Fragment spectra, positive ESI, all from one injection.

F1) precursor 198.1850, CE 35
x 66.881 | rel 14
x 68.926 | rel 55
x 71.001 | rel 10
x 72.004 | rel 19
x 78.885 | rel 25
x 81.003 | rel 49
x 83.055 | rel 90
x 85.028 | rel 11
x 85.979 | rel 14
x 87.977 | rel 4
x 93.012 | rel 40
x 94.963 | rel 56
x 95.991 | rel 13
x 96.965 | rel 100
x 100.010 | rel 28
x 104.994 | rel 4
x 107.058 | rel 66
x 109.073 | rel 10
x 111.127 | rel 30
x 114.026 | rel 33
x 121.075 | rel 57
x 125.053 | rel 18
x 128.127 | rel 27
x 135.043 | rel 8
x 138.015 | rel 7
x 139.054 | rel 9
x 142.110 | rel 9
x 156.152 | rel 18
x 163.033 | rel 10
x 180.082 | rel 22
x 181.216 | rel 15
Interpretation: Best ion formula, uncertain: C12H24NO+. Much of the strong signal is not assigned to this ion. tR 59.1 min.

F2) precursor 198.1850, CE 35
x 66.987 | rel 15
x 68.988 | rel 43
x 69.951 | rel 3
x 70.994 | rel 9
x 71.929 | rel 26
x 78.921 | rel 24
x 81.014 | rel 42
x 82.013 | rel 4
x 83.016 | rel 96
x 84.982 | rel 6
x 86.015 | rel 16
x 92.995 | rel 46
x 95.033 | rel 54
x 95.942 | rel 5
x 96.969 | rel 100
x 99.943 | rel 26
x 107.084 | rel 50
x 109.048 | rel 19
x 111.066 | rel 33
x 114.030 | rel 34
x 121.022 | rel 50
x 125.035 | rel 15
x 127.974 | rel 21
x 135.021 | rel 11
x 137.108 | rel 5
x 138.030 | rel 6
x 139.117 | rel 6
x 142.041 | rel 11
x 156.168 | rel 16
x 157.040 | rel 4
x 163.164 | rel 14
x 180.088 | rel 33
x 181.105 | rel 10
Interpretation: Best ion formula, uncertain: C12H24NO+. Much of the strong signal is not assigned to this ion. The spectrum may be mixed. tR 59.2 min.

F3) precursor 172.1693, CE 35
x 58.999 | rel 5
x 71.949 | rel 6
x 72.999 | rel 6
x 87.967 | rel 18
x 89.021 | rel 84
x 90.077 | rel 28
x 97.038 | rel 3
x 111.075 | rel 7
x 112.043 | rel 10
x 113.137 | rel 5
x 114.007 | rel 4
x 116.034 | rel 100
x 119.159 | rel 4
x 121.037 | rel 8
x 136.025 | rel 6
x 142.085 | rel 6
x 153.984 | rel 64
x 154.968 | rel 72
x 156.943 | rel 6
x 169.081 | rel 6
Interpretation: Best ion formula, uncertain: C10H22NO+. Much of the strong signal is not assigned to this ion. tR 59.2 min.

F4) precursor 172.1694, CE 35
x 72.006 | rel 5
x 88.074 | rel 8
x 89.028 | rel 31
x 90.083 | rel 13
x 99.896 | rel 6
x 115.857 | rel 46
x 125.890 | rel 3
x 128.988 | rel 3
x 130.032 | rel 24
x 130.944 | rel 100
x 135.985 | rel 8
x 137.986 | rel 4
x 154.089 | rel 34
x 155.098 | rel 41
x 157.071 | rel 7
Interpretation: Best ion formula, uncertain: C10H22NO+. Much of the strong signal is not assigned to this ion. tR 59.6 min.

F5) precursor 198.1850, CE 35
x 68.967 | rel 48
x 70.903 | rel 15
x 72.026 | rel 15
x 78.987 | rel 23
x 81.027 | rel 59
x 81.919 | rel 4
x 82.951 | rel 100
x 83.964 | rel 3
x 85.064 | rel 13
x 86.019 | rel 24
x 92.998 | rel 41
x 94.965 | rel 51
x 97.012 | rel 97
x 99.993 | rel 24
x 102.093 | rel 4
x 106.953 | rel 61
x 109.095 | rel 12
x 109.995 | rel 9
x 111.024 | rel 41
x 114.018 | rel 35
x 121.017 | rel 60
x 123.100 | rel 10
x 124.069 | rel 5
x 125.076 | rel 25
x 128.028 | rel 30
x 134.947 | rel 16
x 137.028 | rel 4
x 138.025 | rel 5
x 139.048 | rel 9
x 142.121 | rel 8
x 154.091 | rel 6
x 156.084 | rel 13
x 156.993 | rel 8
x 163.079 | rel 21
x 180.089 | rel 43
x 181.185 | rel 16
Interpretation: Best ion formula, uncertain: C12H24NO+. Much of the strong signal is not assigned to this ion. tR 59.6 min.

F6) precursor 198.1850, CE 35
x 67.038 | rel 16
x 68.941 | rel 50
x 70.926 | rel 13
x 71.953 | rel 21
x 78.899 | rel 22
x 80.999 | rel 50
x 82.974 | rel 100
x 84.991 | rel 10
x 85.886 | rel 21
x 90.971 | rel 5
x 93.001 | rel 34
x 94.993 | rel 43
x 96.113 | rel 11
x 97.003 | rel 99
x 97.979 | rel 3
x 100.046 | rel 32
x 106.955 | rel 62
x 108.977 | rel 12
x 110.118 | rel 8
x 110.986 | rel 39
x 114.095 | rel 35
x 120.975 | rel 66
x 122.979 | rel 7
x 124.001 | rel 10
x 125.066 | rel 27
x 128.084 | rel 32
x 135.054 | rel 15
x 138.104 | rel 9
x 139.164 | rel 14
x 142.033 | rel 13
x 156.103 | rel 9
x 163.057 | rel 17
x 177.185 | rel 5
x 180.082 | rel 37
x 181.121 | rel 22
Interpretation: Best ion formula, uncertain: C12H24NO+. This ion alone may not settle the call. Much of the strong signal is not assigned to this ion. tR 59.6 min.

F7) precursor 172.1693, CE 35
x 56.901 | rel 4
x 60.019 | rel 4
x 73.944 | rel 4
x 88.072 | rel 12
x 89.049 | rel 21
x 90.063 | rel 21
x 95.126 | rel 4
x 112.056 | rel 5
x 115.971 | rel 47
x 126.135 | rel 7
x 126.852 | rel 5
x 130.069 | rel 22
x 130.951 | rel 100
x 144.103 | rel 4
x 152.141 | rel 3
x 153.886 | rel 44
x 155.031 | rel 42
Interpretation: Best ion formula, uncertain: C10H22NO+. Much of the strong signal is not assigned to this ion. tR 59.7 min.

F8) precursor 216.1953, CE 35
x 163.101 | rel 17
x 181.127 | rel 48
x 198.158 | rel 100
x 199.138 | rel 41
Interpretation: Best ion formula, uncertain: C12H26NO2+. Much of the strong signal is not assigned to this ion. The spectrum may be mixed. tR 59.7 min.

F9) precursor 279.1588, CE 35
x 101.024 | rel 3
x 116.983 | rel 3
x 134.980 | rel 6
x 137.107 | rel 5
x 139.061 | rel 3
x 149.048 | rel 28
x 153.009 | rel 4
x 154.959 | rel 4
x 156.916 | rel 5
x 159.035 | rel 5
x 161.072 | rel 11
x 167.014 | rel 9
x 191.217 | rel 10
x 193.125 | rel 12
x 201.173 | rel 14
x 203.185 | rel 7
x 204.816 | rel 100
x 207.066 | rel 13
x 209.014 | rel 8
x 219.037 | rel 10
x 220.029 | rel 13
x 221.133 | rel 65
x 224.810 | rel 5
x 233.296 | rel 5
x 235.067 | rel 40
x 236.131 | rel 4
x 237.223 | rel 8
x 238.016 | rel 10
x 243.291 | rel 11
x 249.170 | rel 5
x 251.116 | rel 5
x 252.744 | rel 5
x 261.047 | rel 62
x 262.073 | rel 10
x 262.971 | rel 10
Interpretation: Best ion formula, uncertain: C16H23O4+. Much of the strong signal is not assigned to this ion. tR 59.9 min.

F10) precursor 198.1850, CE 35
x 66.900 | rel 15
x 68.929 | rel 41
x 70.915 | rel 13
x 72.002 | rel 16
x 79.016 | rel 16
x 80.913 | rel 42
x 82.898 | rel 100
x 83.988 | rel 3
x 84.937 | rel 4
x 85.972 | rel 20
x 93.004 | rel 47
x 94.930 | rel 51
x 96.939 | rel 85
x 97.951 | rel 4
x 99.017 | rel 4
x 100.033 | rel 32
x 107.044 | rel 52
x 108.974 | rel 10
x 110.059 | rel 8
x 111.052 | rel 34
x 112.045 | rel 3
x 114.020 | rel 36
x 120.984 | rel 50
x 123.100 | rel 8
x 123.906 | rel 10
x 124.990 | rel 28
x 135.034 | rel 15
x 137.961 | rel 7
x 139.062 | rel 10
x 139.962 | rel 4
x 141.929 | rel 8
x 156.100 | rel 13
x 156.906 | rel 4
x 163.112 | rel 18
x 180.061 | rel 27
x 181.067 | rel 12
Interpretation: Best ion formula, uncertain: C12H24NO+. Much of the strong signal is not assigned to this ion. tR 60.0 min.

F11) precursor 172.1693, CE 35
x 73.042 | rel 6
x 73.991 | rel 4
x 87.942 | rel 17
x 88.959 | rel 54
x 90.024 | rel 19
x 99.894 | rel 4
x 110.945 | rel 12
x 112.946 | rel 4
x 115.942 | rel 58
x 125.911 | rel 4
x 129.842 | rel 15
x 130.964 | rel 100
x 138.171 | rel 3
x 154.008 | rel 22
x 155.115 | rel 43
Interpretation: Best ion formula, uncertain: C10H22NO+. Much of the strong signal is not assigned to this ion. tR 60.1 min.

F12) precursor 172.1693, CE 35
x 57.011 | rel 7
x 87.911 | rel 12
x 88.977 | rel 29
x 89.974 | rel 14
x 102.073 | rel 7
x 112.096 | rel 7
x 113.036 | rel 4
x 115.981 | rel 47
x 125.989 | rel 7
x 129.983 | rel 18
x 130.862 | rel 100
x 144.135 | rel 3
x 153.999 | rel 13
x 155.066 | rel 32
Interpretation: Best ion formula, uncertain: C10H22NO+. A better scan would help confirm this. Much of the strong signal is not assigned to this ion. The spectrum may be mixed. tR 60.2 min.

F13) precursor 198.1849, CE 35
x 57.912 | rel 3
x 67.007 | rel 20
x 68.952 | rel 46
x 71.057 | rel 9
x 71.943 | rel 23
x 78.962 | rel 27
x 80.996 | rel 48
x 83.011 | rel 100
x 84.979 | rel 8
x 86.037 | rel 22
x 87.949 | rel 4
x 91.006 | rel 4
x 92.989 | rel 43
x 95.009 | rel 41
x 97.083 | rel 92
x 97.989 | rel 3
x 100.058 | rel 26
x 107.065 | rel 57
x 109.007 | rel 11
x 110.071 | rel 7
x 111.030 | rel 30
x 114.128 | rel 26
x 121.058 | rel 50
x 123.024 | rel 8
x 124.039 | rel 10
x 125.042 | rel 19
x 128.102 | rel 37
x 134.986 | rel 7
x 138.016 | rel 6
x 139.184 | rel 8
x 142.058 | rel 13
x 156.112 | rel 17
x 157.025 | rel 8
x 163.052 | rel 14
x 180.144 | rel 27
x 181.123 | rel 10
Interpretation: Best ion formula, uncertain: C12H24NO+. Much of the strong signal is not assigned to this ion. The spectrum may be mixed. tR 60.4 min.

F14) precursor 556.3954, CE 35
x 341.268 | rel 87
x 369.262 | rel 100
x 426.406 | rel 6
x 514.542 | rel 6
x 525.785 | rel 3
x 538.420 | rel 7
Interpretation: Ranked ion formulas (unconfirmed): C29H54N3O7+, score 0.26. tR 60.5 min.

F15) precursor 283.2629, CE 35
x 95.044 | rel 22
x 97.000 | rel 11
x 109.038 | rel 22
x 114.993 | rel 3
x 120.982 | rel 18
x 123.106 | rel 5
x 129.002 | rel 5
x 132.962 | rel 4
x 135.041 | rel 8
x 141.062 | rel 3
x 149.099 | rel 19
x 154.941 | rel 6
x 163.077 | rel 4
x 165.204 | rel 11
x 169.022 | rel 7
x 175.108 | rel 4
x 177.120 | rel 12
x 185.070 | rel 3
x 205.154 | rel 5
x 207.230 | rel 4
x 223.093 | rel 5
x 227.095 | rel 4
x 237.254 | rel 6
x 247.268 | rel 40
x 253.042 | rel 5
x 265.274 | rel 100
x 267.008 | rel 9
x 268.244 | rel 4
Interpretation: Best ion formula, uncertain: C18H35O2+. Much of the strong signal is not assigned to this ion. tR 60.6 min.

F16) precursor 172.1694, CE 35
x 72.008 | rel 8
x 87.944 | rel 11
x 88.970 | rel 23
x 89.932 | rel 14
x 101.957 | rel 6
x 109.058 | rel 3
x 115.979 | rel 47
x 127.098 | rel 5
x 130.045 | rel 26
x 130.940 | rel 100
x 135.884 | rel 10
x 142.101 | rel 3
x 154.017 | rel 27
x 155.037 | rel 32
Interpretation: Best ion formula, uncertain: C10H22NO+. Much of the strong signal is not assigned to this ion. The spectrum may be mixed. tR 60.6 min.

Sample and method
Acquired on: LTQ-FT (Thermo Fisher Scientific)
This injection: a blank or control run
Title: LC-MS analysis of parsley
Accession: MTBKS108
